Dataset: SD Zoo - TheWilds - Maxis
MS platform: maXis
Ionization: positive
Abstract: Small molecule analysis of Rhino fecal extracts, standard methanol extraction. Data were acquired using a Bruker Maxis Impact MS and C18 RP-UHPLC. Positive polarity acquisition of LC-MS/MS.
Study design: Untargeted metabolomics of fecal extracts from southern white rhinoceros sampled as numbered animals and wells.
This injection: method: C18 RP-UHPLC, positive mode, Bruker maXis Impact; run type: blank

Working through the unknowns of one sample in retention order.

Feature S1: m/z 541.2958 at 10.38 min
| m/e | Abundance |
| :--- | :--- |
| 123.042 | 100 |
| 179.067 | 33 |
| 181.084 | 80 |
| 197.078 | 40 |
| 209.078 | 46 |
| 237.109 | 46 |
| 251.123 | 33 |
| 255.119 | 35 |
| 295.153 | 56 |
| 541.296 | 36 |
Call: Ranked ion formulas (unconfirmed): C27H45N2O7S+ 0.09. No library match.

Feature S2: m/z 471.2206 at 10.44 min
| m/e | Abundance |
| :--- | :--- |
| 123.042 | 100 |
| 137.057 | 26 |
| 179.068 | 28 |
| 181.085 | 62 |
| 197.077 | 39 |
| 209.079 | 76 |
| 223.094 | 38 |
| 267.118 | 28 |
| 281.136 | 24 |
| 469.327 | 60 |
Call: No confident formula. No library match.

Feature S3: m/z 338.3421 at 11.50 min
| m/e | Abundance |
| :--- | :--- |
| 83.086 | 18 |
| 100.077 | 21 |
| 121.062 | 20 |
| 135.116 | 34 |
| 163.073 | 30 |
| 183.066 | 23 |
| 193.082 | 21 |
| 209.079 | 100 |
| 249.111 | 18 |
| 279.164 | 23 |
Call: Ion formula probably C22H44NO+. The call may need more than this one scan. Much of the strong signal is not assigned to this ion.

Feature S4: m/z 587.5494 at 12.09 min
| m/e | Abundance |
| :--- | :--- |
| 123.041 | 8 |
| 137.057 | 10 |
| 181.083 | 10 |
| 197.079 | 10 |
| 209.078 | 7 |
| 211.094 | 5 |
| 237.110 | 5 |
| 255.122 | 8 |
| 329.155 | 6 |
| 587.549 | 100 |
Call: Likely inorganic or metal-containing ion. This scan alone may not settle the call. (p = 0.63)

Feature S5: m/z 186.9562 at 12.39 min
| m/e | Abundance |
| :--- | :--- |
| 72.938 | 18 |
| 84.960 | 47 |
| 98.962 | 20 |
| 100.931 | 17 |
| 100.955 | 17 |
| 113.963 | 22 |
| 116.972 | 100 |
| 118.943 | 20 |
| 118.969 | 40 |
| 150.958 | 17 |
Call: Likely inorganic or metal-containing ion. (p = 0.80)

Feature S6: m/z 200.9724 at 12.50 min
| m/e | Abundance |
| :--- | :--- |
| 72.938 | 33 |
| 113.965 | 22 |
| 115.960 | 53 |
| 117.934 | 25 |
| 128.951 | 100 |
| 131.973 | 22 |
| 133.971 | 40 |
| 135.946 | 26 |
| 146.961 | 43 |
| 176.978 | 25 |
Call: Likely inorganic or metal-containing ion. (p = 0.80)
